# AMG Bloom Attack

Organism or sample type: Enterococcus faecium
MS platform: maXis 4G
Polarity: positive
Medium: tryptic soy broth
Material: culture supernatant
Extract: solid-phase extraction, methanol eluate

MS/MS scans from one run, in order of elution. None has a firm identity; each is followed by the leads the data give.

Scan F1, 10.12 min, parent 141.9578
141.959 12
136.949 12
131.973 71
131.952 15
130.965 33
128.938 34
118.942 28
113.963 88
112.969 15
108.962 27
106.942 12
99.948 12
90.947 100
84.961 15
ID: Likely inorganic or metal-containing ion. Estimated probability 0.80.

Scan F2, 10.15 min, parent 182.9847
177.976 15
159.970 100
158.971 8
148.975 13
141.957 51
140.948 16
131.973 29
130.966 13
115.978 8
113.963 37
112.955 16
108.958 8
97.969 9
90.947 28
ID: Likely inorganic or metal-containing ion. Estimated probability 0.80.

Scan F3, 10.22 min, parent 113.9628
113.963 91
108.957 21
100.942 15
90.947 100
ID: Reads as iron adduct ion (FeC2H4NO+). A better scan would help confirm this. Estimated probability 0.92.

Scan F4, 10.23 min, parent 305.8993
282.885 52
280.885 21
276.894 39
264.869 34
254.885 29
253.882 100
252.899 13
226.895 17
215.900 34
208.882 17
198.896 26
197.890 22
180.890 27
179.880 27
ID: Likely inorganic or metal-containing ion. Estimated probability 0.80.

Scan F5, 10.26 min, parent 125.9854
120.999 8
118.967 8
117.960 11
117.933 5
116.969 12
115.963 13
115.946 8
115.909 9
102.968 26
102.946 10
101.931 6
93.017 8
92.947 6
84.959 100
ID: Likely inorganic or metal-containing ion. Estimated probability 0.80.

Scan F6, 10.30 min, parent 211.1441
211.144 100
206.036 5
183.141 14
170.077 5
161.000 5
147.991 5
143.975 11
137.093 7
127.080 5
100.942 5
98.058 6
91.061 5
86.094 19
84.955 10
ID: Tentative composition C11H19N2O2+.

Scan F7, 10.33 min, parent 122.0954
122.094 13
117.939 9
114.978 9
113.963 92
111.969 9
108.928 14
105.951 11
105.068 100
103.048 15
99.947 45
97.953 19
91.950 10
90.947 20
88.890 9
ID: Losses from the precursor: NH3 to 105.068. Ion formula C8H12N+; adduct and structure open. Some main peaks are unassigned, so the spectrum may be mixed.

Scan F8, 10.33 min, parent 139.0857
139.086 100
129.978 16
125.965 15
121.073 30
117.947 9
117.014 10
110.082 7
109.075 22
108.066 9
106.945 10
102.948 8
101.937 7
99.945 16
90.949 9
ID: Losses from the precursor: H2O to 121.073, CH2O to 109.075. Tentative composition C7H11N2O+. A better scan would help confirm this.

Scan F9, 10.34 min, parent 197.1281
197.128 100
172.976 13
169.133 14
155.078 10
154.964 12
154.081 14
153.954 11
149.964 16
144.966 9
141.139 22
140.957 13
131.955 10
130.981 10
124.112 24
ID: Losses from the precursor: C3H6 to 155.078. Tentative composition C10H17N2O2+. A better scan would help confirm this.

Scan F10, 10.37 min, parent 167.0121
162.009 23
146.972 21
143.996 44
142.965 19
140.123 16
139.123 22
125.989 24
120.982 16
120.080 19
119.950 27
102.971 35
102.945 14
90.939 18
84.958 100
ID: Likely inorganic or metal-containing ion. A better scan would help confirm this. Estimated probability 0.78.

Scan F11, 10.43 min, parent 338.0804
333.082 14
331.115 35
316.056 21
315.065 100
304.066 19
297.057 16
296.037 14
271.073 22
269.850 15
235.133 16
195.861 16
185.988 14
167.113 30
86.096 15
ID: Fragments with one fitting formula: 86.096 C5H12N+. Commonly read as 86.096 (leucine or isoleucine immonium), though other structures fit. No confident formula. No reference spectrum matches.

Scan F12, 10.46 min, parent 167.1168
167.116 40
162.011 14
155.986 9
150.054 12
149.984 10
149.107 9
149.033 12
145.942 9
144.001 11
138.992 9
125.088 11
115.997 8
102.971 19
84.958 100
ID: Tentative composition C9H15N2O+. A better scan would help confirm this. Some main peaks are unassigned, so the spectrum may be mixed.

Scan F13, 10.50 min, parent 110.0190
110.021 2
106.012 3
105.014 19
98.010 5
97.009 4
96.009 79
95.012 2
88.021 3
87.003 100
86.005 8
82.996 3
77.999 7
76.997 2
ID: Reads as magnesium adduct ion (MgC2H7O2Na+). A better scan would help confirm this. Estimated probability 0.80.

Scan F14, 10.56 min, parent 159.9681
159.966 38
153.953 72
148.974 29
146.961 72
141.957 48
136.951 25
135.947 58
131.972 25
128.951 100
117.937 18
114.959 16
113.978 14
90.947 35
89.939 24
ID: Likely inorganic or metal-containing ion. A better scan would help confirm this. Estimated probability 0.78.

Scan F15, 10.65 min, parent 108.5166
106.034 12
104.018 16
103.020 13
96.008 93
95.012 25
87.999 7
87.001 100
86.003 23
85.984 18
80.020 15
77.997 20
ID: No confident formula. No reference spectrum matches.

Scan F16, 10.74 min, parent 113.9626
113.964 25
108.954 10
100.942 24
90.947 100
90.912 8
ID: Reads as iron adduct ion (FeC2H4NO+). A better scan would help confirm this. Estimated probability 0.94.

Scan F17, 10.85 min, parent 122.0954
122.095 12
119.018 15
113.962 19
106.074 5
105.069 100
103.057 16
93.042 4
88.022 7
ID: Ion formula C8H12N+; adduct and structure open. Class: Benzene and substituted derivatives. A better scan would help confirm this. Estimated probability 0.97.

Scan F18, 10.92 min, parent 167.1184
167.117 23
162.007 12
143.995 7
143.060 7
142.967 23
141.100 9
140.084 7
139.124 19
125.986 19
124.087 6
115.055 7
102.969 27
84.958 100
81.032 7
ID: Tentative composition C9H15N2O+. A better scan would help confirm this. Some main peaks are unassigned, so the spectrum may be mixed.

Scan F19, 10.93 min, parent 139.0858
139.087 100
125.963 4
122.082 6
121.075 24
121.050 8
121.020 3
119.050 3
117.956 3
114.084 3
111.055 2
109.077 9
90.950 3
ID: Losses from the precursor: H2O to 121.075. Assigned ions: 121.075 C7H9N2+, 111.055 C5H7N2O+. Likely formula C7H10N2O ([M+H]+, ion C7H11N2O+). Estimated probability 0.70.
Chance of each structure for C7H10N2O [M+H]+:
- 0.20 (5-ethenyl-1-methylimidazol-2-yl)methanol, C=Cc1cnc(CO)n1C
- 0.06 1-hydroxy-4,6-dimethylpyridin-2-imine, Cc1cc(C)n(O)c(=N)c1
- 0.06 (5-cyclopropyl-1H-imidazol-2-yl)methanol, OCc1ncc(C2CC2)[nH]1
- 0.68 something else

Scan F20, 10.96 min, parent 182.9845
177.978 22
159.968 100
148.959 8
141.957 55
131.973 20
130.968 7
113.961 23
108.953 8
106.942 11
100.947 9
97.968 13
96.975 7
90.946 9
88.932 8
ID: Likely inorganic or metal-containing ion. Estimated probability 0.80.

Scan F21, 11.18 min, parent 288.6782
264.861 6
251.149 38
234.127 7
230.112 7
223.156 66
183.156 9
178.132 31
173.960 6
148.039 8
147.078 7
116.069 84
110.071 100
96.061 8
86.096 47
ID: Fragments with one fitting formula: 86.096 C5H12N+. Commonly read as 86.096 (leucine or isoleucine immonium), though other structures fit. No confident formula. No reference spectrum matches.

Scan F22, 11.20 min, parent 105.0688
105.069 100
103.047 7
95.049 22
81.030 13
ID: Ion formula C8H9+; adduct and structure open. A better scan would help confirm this.

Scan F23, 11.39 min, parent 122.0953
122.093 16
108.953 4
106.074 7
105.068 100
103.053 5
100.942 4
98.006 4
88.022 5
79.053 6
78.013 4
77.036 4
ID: Losses from the precursor: NH3 to 105.068. Ion formula C8H12N+; adduct and structure open. Class: Benzene and substituted derivatives. A better scan would help confirm this. Estimated probability 0.96.

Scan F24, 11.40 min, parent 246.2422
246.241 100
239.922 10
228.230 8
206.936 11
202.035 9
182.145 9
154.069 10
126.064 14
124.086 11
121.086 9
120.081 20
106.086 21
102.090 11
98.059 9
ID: Losses from the precursor: H2O to 228.230. Tentative composition C14H32NO2+. A better scan would help confirm this.

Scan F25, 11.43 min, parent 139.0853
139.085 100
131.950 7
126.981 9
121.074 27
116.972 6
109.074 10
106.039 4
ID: Losses from the precursor: H2O to 121.074, CH2O to 109.074. Likely formula C7H10N2O ([M+H]+, ion C7H11N2O+). A better scan would help confirm this. Estimated probability 0.75.

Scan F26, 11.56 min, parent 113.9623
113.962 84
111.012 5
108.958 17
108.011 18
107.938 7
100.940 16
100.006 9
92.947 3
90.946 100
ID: Reads as iron adduct ion (FeC2H4NO+). A better scan would help confirm this. Estimated probability 0.85.

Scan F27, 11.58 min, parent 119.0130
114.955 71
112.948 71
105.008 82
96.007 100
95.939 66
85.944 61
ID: Likely inorganic or metal-containing ion. A better scan would help confirm this. Estimated probability 0.72.

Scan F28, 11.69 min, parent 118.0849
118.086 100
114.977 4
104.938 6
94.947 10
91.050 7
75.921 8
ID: Likely inorganic or metal-containing ion. A better scan would help confirm this. Estimated probability 0.76.

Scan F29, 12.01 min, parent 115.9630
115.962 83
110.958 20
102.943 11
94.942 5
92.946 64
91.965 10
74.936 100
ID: Likely inorganic or metal-containing ion. Estimated probability 0.80.
